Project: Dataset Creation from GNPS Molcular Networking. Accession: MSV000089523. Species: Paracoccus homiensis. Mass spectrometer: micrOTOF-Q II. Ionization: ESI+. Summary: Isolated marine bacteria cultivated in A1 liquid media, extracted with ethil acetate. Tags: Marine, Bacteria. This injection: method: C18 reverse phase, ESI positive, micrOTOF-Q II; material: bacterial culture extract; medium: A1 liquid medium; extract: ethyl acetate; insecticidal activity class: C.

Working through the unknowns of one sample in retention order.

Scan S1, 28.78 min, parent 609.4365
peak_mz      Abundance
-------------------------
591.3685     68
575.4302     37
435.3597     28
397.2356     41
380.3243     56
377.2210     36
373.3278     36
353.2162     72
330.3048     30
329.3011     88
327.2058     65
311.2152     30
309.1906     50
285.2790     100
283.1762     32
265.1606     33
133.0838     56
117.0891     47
Likely siloxane background ion. A better scan would help confirm this. Confidence 0.93.

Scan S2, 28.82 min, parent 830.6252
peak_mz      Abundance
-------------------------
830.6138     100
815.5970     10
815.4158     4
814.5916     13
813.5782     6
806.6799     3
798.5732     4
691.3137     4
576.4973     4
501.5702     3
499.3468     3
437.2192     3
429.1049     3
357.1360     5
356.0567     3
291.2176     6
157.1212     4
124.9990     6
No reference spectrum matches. No confident formula.

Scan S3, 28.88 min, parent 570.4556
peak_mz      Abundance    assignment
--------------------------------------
570.4626     42
556.4203     8
555.4318     11
554.4268     32           C28H60NO9+ (loss of CH4)
553.4297     100          C29H61O9+ (loss of NH3)
509.3873     5
465.3772     5            C25H53O7+ (loss of C4H11NO2)
424.3259     5            C21H46NO7+ (loss of C8H18O2)
372.2152     8
371.2259     68           C16H35O9+ (loss of C13H29N)
327.2236     5
316.2877     7
315.2885     16
283.1696     9
271.2642     5
256.2444     6
133.0856     11           C6H13O3+
117.0837     6
Tentative composition C29H64NO9+. Likely class: Organooxygen compounds. Confidence 0.82.

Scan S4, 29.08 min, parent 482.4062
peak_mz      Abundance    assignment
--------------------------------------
480.5323     6
480.3329     12
468.3435     3
467.3838     5
466.3830     19
465.3761     72           C25H53O7+ (loss of NH3)
421.3426     7
357.1503     6
335.2570     3
316.2924     3
315.2870     10
303.2164     4
285.1843     4
284.1858     4
283.1734     100          C12H27O7+ (loss of C13H29N)
271.2421     4
133.0824     6
100.0715     4
Tentative composition C25H56NO7+. This spectrum alone may not be enough to confirm it. Confidence 0.77.
Structure candidates for C25H52O7 [M+NH4]+, most likely first: CCCCCCCCCCCCCOCCOCCOCCOCCOCCOCCO 0.18; CCCCCCCCCCCC(C)OCCOCCOCCOCCOCCOCCO (in silico) 0.07; other 0.75

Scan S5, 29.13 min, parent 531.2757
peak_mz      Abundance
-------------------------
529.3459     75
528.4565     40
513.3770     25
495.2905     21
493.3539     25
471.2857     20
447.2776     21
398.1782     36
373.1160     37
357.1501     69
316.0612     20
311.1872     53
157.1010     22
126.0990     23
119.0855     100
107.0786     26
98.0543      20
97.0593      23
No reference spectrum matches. No confident formula. Fragments with one fitting formula: 157.1010 C12H13+, 119.0855 C9H11+.

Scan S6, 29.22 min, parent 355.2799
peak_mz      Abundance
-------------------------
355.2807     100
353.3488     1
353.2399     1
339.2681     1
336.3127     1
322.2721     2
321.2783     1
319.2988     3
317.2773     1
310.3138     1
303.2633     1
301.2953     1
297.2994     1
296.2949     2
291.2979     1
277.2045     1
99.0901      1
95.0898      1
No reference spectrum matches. No confident formula. Fragments with one fitting formula: 99.0901 C5H11N2+.

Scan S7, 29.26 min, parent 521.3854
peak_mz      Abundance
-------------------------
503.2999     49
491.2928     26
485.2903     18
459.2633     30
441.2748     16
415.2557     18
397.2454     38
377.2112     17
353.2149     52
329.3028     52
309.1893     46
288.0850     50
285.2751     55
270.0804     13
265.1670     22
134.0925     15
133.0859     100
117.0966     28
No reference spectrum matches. No confident formula. Fragments with one fitting formula: 133.0859 C6H13O3+. Commonly read as 133.0859 (polyethylene glycol unit), though other structures fit.

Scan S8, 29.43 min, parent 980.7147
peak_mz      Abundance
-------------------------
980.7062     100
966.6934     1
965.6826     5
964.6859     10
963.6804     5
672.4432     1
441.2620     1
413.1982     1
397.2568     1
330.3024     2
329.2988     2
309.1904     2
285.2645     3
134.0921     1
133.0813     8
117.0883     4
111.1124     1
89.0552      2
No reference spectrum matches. No confident formula. Mass differences fit NH3 to 963.6804.

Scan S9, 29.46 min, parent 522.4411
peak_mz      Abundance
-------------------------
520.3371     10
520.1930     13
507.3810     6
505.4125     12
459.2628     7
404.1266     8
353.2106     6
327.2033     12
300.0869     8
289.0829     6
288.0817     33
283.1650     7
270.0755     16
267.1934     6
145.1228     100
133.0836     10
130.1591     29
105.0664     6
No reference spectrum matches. No confident formula. Mass differences fit NH3 to 505.4125. Fragments with one fitting formula: 130.1591 C8H20N+.

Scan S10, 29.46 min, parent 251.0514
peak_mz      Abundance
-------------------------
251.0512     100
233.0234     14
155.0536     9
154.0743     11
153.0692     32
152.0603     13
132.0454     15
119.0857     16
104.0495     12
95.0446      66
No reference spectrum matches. No confident formula.

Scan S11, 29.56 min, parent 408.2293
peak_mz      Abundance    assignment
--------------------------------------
391.2169     3
292.0714     6
253.0553     3
252.0486     15
251.0460     100          C12H12O4P+ (loss of C10H23N)
154.0711     2
153.0737     8
152.0622     12
95.0470      12
Tentative composition C22H35NO4P+. Another ion of the same compound would help confirm this. Confidence 0.75.

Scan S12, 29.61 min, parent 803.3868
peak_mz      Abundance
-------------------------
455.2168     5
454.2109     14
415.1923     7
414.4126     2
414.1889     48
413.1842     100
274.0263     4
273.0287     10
Tentatively Isodecyl diphenyl phosphate, CC(C)CCCCCCCOP(=O)(Oc1ccccc1)Oc1ccccc1 or a related isomer (C22H31O4P, [2M+Na]+). Another ion of the same compound would help confirm this. Confidence 0.58.

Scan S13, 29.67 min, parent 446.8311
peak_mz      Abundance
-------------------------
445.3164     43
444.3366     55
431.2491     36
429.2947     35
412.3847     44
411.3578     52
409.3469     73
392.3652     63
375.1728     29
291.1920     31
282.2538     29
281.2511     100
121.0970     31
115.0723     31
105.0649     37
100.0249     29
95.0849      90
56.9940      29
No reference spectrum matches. No confident formula. Fragments with one fitting formula: 105.0649 C3H9N2O2+, 95.0849 C7H11+.

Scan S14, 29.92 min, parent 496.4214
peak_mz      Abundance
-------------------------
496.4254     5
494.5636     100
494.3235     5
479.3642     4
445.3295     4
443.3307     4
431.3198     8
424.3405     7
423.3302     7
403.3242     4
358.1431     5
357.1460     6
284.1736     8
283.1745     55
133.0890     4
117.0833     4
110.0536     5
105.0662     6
Tentative composition C26H58NO7+.

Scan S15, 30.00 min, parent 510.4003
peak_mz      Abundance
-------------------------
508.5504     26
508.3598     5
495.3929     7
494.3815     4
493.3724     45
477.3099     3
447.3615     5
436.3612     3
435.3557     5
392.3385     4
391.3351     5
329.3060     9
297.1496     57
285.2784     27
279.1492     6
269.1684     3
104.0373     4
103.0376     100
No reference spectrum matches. No confident formula. Mass differences fit NH3 to 493.3724. Fragments with one fitting formula: 103.0376 C4H7O3+.

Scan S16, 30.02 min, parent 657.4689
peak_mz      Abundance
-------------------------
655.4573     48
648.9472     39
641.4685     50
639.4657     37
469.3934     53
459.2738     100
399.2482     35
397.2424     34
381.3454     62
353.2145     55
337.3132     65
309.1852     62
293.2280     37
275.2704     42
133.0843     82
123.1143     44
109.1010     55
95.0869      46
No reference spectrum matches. No confident formula. Fragments with one fitting formula: 109.1010 C8H13+.

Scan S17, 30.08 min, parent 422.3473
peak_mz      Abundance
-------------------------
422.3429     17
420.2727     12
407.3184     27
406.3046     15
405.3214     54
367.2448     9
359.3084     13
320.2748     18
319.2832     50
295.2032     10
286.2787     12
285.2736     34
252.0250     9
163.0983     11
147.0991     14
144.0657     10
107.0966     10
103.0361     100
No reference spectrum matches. No confident formula. Fragments with one fitting formula: 144.0657 C6H10NO3+.

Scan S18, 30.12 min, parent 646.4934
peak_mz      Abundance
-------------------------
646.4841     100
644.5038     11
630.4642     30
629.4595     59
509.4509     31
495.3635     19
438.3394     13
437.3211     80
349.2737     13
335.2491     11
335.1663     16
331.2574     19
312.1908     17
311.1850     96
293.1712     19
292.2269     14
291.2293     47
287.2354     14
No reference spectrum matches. No confident formula. Mass differences fit NH3 to 629.4595.

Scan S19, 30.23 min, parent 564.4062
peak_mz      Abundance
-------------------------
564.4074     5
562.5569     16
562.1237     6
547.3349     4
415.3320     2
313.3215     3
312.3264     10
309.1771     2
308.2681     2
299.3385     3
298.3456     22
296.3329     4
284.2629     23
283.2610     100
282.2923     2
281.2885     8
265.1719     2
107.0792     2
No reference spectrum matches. Formula candidates: C29H59NO7P+ 0.13.

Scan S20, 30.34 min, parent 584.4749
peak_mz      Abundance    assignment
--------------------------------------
584.4698     52           C30H66NO9+ (precursor)
569.4447     9
568.4462     33
567.4456     100          C30H63O9+ (loss of NH3)
523.4171     5            C28H59O8+ (loss of C2H7NO)
479.3890     4            C26H55O7+ (loss of C4H11NO2)
372.2318     6
371.2259     32           C16H35O9+
353.2180     2
330.3067     3
329.3031     15
327.2029     3
309.1859     2
286.2805     3
285.2764     21           C18H37O2+
283.1706     3
265.1650     2
133.0849     11           C6H13O3+
Tentatively CCCCCCCCCCCCCCOCCOCCOCCOCCOCCOCCOCCOCCO or a related isomer (C30H62O9, [M+NH4]+). Likely class: Organooxygen compounds. Confidence 0.56.
Structure candidates for C30H62O9 [M+NH4]+, most likely first: CCCCCCCCCCCCCCOCCOCCOCCOCCOCCOCCOCCOCCO 0.56; other 0.44

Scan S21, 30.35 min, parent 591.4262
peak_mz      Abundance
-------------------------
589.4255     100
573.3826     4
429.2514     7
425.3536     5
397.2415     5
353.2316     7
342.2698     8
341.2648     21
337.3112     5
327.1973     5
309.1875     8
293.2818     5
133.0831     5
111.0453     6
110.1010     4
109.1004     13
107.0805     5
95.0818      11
Tentative composition C35H59O7+. A better scan would help confirm this. Much of the strong signal is not assigned to this ion.

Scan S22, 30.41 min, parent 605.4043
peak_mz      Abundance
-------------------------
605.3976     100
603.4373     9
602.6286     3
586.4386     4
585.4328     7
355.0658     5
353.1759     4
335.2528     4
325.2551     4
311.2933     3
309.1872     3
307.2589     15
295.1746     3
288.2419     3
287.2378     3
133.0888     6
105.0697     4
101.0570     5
Tentative composition C30H62KO9+. Another ion of the same compound would help confirm this.

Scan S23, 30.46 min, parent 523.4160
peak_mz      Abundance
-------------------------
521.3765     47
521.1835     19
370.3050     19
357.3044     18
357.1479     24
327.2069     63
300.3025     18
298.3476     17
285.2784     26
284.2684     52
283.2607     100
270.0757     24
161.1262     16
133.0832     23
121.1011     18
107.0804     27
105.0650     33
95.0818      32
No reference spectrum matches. No confident formula. Fragments with one fitting formula: 121.1011 C9H13+, 107.0804 C3H11N2O2+, 105.0650 C3H9N2O2+.

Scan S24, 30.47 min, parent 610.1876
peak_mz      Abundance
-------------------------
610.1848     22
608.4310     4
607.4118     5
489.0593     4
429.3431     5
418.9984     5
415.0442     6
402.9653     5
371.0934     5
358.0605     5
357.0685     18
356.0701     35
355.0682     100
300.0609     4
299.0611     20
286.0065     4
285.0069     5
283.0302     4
Likely siloxane background ion. Confidence 0.95.

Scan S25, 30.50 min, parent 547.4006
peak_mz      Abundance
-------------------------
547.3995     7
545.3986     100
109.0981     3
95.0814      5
Tentative composition C33H55O6+. This spectrum alone may not be enough to confirm it. Much of the strong signal is not assigned to this ion.
